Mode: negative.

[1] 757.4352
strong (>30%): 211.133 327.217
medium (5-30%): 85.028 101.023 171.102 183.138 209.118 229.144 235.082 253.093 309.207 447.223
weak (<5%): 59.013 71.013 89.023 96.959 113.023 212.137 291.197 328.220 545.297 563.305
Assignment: Tentative composition C39H65O14-. Collision energy 27.5.
Peaks:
  171.102 C9H15O3-
  209.118 C12H17O3-
  211.133 C12H19O3-
  229.144 C12H21O4-
  235.082 C9H15O7-
  253.093 C9H17O8-
  291.197 C18H27O3-
  309.207 C18H29O4-
  327.217 C18H31O5-
  447.223 C21H35O10-

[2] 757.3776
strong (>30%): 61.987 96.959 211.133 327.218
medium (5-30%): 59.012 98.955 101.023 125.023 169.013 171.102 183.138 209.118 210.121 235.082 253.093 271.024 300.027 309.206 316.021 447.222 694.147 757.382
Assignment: Tentative composition C35H62ClO15-. Collision energy 27.5.
Peaks:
  171.102 C9H15O3-
  209.118 C12H17O3-
  211.133 C12H19O3-
  235.082 C9H15O7-
  253.093 C9H17O8-
  327.218 C18H31O5-
  757.382 C35H62ClO15- precursor

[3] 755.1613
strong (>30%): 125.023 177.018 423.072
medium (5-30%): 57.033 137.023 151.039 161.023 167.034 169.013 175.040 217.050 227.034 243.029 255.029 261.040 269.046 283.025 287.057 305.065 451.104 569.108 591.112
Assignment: Ion C39H31O16-, likely [M-H]- of C39H32O16; structure open. Collision energy 27.5.

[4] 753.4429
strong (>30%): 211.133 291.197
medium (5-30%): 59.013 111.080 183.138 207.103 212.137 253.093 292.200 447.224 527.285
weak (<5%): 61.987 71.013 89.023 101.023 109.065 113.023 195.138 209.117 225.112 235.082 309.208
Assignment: Tentative composition C40H65O13-. Collision energy 27.5.
Peaks:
  207.103 C12H15O3-
  211.133 C12H19O3-
  253.093 C9H17O8-
  291.197 C18H27O3-
  447.224 C21H35O10-
  527.285 C27H43O10-

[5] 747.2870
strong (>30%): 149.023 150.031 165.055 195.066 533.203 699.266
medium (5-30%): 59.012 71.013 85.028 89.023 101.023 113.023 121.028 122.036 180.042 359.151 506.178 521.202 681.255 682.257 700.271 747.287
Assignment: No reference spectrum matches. Formula: undetermined. Fragments with one fitting formula: 150.031 C6H4N3O2-, 122.036 C5H4N3O-. Collision energy 27.5.

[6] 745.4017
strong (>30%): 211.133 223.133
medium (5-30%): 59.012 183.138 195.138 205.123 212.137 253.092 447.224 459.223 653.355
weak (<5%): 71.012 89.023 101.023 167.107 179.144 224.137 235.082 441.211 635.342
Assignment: Tentative composition C37H61O15-. Collision energy 27.5.
Peaks:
  183.138 C11H19O2-
  195.138 C12H19O2-
  205.123 C13H17O2-
  211.133 C12H19O3-
  223.133 C13H19O3-
  253.092 C9H17O8-
  447.224 C21H35O10-
  459.223 C22H35O10-
  653.355 C34H53O12- (loss of C3H8O3)

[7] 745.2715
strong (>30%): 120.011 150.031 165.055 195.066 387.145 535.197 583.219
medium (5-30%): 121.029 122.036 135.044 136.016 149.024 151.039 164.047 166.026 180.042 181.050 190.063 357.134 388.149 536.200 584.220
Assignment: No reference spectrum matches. Formula: undetermined. Losses from the precursor: C6H10O5 to 583.219. Fragments with one fitting formula: 150.031 C6H4N3O2-, 122.036 C5H4N3O-. Collision energy 27.5.

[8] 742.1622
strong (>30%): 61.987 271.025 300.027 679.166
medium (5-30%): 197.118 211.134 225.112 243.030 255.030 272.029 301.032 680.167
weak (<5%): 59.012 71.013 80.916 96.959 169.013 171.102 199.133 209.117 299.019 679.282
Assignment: Tentative composition C34H32NO18-. Collision energy 27.5.
Peaks:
  169.013 C7H5O5-
  197.118 C11H17O3-
  211.134 C12H19O3-
  225.112 C12H17O4-
  243.030 C13H7O5-
  300.027 C15H8O7-•

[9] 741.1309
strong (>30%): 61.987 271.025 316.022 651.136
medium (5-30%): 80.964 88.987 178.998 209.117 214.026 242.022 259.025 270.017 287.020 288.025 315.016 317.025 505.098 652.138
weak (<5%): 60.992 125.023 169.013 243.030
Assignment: Tentative composition C34H29O19-. Collision energy 27.5.
Peaks:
  243.030 C13H7O5-
  259.025 C13H7O6-
  316.022 C15H8O8-•
  505.098 C23H21O13-
  651.136 C32H27O15- (loss of C2H2O4)

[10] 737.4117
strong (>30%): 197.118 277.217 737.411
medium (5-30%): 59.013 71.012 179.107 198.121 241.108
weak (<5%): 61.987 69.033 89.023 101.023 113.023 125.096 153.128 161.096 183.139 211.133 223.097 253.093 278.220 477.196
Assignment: Ion C39H61O13-, likely [M-H]- of C39H62O13; structure open. Collision energy 27.5.
Peaks:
  179.107 C11H15O2-
  183.139 C11H19O2-
  197.118 C11H17O3-
  241.108 C12H17O5-
  253.093 C9H17O8-
  277.217 C18H29O2-
  737.411 C39H61O13- precursor

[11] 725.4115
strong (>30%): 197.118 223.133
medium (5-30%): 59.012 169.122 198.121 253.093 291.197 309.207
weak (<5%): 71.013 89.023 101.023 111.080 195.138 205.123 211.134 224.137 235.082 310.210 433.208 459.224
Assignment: Tentative composition C38H61O13-. Collision energy 27.5.
Peaks:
  197.118 C11H17O3-
  223.133 C13H19O3-
  235.082 C9H15O7-
  253.093 C9H17O8-
  291.197 C18H27O3-
  309.207 C18H29O4-
  459.224 C22H35O10-

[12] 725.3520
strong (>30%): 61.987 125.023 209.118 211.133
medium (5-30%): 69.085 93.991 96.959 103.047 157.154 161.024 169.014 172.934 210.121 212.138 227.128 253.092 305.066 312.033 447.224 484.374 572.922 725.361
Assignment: Tentative composition C34H58ClO14-. Collision energy 27.5.

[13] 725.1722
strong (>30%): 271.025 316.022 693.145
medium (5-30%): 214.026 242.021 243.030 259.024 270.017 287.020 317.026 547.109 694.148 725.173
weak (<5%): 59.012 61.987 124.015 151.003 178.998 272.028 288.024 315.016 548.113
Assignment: Ion C35H33O17-, likely [M-H]- of C35H34O17; structure open. Collision energy 27.5.
Peaks:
  243.030 C13H7O5-
  259.024 C13H7O6-
  316.022 C15H8O8-•
  547.109 C25H23O14- (loss of C10H10O3)
  693.145 C34H29O16- (loss of CH4O)
  725.173 C35H33O17- precursor

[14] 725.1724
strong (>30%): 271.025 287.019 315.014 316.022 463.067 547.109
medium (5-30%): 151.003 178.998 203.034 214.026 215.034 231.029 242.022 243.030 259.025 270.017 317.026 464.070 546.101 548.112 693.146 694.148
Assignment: Ion C35H33O17-, likely [M-H]- of C35H34O17; structure open. Collision energy 27.5.
Peaks:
  203.034 C11H7O4-
  215.034 C12H7O4-
  243.030 C13H7O5-
  259.025 C13H7O6-
  316.022 C15H8O8-•
  463.067 C24H15O10-
  546.101 C25H22O14-•
  547.109 C25H23O14- (loss of C10H10O3)
  693.146 C34H29O16- (loss of CH4O)

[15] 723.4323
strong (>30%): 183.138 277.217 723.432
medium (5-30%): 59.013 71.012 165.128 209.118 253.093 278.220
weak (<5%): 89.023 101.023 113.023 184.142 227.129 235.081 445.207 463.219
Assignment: Tentative composition C39H63O12-. Collision energy 27.5.
Peaks:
  165.128 C11H17O-
  183.138 C11H19O2-
  209.118 C12H17O3-
  227.129 C12H19O4-
  253.093 C9H17O8-
  277.217 C18H29O2-
  723.432 C39H63O12- precursor

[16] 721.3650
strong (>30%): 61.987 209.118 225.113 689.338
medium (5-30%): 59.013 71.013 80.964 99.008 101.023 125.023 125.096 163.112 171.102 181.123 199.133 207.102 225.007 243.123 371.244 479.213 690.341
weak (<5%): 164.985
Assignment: Tentative composition C34H57O16-. Collision energy 27.5.
Peaks:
  163.112 C11H15O-
  181.123 C11H17O2-
  199.133 C11H19O3-
  207.102 C12H15O3-
  209.118 C12H17O3-
  225.113 C12H17O4-
  243.123 C12H19O5-
  371.244 C20H35O6-
  479.213 C21H35O12-
  689.338 C33H53O15- (loss of CH4O)

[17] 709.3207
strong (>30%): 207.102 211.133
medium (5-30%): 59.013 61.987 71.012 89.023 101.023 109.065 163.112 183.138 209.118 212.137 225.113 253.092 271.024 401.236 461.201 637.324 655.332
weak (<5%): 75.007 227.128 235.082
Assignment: Tentative composition C33H54ClO14-. Collision energy 27.5.
Peaks:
  163.112 C11H15O-
  183.138 C11H19O2-
  207.102 C12H15O3-
  209.118 C12H17O3-
  211.133 C12H19O3-
  225.113 C12H17O4-
  227.128 C12H19O4-
  235.082 C9H15O7-
  637.324 C33H49O12- (loss of H5ClO2)

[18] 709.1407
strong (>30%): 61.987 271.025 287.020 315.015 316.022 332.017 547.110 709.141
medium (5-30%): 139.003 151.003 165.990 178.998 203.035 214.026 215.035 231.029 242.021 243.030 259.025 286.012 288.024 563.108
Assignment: Tentative composition C34H29O17-. Collision energy 27.5.
Peaks:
  203.035 C11H7O4-
  215.035 C12H7O4-
  231.029 C12H7O5-
  243.030 C13H7O5-
  259.025 C13H7O6-
  316.022 C15H8O8-•
  332.017 C15H8O9-•
  547.110 C25H23O14- (loss of C9H6O3)
  709.141 C34H29O17- precursor

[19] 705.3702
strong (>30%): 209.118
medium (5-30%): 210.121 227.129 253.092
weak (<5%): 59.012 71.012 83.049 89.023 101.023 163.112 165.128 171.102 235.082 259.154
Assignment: Tentative composition C34H57O15-. Collision energy 27.5.
Peaks:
  163.112 C11H15O-
  209.118 C12H17O3-
  227.129 C12H19O4-
  253.092 C9H17O8-

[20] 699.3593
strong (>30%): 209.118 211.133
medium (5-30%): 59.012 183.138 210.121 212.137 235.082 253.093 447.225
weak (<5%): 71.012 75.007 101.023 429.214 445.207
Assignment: Tentative composition C35H55O14-. Collision energy 27.5.
Peaks:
  183.138 C11H19O2-
  209.118 C12H17O3-
  211.133 C12H19O3-
  235.082 C9H15O7-
  253.093 C9H17O8-
  447.225 C21H35O10-

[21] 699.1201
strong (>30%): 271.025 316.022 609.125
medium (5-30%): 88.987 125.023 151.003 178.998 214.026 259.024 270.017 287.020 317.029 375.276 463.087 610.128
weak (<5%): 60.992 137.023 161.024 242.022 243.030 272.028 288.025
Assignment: Tentative composition C32H27O18-. Collision energy 27.5.
Peaks:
  243.030 C13H7O5-
  316.022 C15H8O8-•
  463.087 C21H19O12-
  609.125 C30H25O14- (loss of C2H2O4)

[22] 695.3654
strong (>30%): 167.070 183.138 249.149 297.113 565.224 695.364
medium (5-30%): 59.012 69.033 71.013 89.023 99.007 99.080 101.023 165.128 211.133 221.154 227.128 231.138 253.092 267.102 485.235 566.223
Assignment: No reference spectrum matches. Candidate ion formulas, none certain: C37H51N4O9- (89% of fragment height). Collision energy 27.5.

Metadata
Source given for the study: Morella rubra
Instrument: Q Exactive
Title: Reference metabolome of Morella rubra, several tissues, redundant spectra removed
